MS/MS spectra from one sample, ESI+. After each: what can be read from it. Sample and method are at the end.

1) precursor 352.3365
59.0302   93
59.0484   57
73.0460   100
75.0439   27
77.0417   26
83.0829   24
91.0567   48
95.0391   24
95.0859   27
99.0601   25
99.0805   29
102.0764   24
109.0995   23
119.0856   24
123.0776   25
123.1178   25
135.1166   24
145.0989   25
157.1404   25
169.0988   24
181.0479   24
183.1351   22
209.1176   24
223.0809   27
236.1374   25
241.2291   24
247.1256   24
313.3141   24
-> Fragments with one fitting formula: 135.1166 C10H15+, 99.0805 C6H11O+, 75.0439 C3H7O2+, 59.0484 C3H7O+. Eluted at 1749 s.

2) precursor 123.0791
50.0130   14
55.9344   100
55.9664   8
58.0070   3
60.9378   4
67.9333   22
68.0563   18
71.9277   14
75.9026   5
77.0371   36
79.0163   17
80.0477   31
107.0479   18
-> Ion C8H11O+, likely [M+H]+ of C8H10O; structure open. Some main peaks are unassigned, so the spectrum may be mixed. Eluted at 1785 s.

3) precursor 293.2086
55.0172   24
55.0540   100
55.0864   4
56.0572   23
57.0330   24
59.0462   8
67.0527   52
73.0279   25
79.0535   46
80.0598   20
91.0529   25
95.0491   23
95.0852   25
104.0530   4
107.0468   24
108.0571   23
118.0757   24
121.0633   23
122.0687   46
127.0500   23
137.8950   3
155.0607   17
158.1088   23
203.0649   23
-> Ion C18H29O3+, likely [M+H]+ of C18H28O3; structure open. Confidence 0.86. Eluted at 1760 s.
Peak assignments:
55.0172 = C3H3O+
55.0540 = C4H7+
57.0330 = C3H5O+
67.0527 = C5H7+
73.0279 = C3H5O2+
79.0535 = C6H7+
91.0529 = C7H7+
95.0491 = C6H7O+ (C12H22O2 lost)
95.0852 = C7H11+ (C11H18O3 lost)
108.0571 = C7H8O+•
118.0757 = C9H10+•
121.0633 = C8H9O+ (C10H20O2 lost)

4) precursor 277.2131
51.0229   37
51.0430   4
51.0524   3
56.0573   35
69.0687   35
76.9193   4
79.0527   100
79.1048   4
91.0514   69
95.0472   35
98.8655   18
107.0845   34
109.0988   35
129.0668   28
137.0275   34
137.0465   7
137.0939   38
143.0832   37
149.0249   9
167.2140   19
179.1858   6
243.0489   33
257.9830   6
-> Ion C18H29O2+, likely [M+H]+ of C18H28O2; structure open. Some main peaks are unassigned, so the spectrum may be mixed. Eluted at 1777 s.

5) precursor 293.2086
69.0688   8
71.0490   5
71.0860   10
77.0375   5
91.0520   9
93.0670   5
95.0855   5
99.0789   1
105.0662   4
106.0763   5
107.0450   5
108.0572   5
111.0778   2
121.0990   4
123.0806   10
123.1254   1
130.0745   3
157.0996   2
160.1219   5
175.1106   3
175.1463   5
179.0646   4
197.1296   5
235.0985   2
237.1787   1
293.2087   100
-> The ion is C18H29O3+. A better scan would help confirm this. Eluted at 1760 s.

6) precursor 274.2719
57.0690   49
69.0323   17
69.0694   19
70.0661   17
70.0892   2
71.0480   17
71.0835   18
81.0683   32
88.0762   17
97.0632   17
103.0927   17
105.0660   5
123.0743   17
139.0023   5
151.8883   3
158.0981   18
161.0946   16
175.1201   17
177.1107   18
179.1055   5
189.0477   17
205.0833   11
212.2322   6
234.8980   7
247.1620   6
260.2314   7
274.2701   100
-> The ion is C16H36NO2+. Eluted at 1747 s.

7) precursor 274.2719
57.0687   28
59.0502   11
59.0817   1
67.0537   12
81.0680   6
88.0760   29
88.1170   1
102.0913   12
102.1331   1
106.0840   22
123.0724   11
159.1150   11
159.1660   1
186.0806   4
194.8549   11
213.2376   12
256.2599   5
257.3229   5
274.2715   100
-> [M+H]+ of C16H35NO2; a weak lead is Lauryldiethanolamine, CCCCCCCCCCCCN(CCO)CCO or something close to it. Eluted at 1741 s.

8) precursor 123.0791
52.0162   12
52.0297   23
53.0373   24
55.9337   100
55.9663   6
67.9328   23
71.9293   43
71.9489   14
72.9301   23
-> Tentative composition C8H11O+. A better scan would help confirm this. Some main peaks are unassigned, so the spectrum may be mixed. Eluted at 1737 s.

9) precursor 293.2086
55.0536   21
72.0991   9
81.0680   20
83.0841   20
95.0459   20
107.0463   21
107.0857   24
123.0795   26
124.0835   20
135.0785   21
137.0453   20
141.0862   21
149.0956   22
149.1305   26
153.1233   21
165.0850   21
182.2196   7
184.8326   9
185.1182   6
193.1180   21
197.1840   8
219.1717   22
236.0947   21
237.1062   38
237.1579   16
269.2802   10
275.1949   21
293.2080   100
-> Ion C18H29O3+, likely [M+H]+ of C18H28O3; structure open. Eluted at 1771 s.

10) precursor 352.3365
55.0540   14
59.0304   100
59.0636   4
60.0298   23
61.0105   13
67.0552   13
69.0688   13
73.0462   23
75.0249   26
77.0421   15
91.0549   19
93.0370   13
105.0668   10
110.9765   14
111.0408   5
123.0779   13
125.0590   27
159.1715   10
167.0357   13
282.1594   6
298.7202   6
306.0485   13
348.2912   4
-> Fragments with one fitting formula: 125.0590 C7H9O2+, 69.0688 C5H9+, 55.0540 C4H7+. Eluted at 1743 s.

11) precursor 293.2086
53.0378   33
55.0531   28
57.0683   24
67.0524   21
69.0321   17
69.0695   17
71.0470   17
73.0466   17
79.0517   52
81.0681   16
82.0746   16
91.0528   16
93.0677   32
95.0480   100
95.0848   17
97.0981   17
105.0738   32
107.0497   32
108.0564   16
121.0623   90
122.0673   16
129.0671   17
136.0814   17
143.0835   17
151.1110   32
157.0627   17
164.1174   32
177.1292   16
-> Tentative composition C18H29O3+. A better scan would help confirm this. Some main peaks are unassigned, so the spectrum may be mixed. Eluted at 1754 s.

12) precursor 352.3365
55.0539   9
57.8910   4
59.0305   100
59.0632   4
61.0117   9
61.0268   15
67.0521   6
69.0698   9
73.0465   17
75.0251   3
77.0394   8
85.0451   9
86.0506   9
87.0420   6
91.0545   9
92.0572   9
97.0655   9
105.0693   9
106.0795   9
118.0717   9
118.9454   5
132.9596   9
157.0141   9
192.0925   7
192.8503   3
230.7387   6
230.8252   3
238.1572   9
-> Fragments with one fitting formula: 105.0693 C8H9+, 91.0545 C7H7+, 69.0698 C5H9+, 61.0268 C2H5O2+, 55.0539 C4H7+. Eluted at 1750 s.

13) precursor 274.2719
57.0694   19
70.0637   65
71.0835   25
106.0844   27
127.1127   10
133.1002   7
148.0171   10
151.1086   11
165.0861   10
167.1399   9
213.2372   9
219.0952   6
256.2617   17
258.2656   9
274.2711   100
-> Ion C16H36NO2+, likely [M+H]+ of C16H35NO2; structure open. Confidence 0.81. Eluted at 1735 s.
Peak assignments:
57.0694 = C4H9+
70.0637 = C4H8N+
106.0844 = C4H12NO2+ (C12H24 lost)
256.2617 = C16H34NO+ (H2O lost)
274.2711 = precursor
Possible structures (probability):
Lauryldiethanolamine, CCCCCCCCCCCCN(CCO)CCO as [M+H]+ 0.12
Ethyl myristate, CCCCCCCCCCCCCC(=O)OCC as [M+NH4]+ 0.09
Methyl pentadecanoate, CCCCCCCCCCCCCCC(=O)OC as [M+NH4]+ 0.05
something else 0.74

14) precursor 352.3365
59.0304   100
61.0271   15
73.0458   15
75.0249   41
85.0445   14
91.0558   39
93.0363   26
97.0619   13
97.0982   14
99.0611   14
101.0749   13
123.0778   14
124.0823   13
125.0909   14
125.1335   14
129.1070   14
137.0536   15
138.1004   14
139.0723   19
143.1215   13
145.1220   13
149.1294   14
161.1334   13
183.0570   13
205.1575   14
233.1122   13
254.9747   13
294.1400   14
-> Fragments with one fitting formula: 145.1220 C8H17O2+, 61.0271 C2H5O2+. Eluted at 1743 s.

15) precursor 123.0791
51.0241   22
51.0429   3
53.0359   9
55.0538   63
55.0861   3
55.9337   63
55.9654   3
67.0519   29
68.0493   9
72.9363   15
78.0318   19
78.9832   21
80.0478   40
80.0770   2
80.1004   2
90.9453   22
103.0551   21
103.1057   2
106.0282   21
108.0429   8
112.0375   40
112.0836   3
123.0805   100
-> Tentative composition C8H11O+. Some main peaks are unassigned, so the spectrum may be mixed. Eluted at 1736 s.

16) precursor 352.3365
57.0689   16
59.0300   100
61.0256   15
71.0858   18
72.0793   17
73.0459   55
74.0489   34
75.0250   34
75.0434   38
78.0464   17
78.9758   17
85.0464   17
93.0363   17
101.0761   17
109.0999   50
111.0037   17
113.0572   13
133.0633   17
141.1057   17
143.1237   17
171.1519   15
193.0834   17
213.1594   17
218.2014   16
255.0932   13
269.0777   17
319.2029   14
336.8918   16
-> Fragments with one fitting formula: 109.0999 C8H13+, 75.0434 C3H7O2+, 72.0793 C4H10N+, 71.0858 C5H11+, 57.0689 C4H9+. Eluted at 1757 s.

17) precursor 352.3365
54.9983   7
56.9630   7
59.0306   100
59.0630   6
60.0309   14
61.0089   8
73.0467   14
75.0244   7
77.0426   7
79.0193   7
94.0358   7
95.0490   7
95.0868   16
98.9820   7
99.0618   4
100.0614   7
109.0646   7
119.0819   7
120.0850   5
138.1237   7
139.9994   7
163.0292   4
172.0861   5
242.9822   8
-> Fragments with one fitting formula: 109.0646 C7H9O+, 95.0490 C6H7O+. Eluted at 1758 s.

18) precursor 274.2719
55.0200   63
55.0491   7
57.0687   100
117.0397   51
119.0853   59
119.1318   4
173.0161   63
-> The ion is C16H36NO2+. Some main peaks are unassigned, so the spectrum may be mixed. Eluted at 1742 s.

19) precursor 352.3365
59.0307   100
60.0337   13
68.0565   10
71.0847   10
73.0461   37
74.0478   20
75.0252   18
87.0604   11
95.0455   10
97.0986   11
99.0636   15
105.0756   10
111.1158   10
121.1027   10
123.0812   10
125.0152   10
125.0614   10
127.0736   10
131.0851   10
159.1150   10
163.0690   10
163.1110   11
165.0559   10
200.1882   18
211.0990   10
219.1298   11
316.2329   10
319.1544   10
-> Fragments with one fitting formula: 131.0851 C10H11+, 111.1158 C8H15+, 71.0847 C5H11+. Eluted at 1786 s.

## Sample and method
Organism or sample type: Brachypodium distachyon
Acquired on: 6520 Quadrupole Time-of-Flight LC/MS
Strain: Bd21 and SBW25
Material: plant growth solution
Title: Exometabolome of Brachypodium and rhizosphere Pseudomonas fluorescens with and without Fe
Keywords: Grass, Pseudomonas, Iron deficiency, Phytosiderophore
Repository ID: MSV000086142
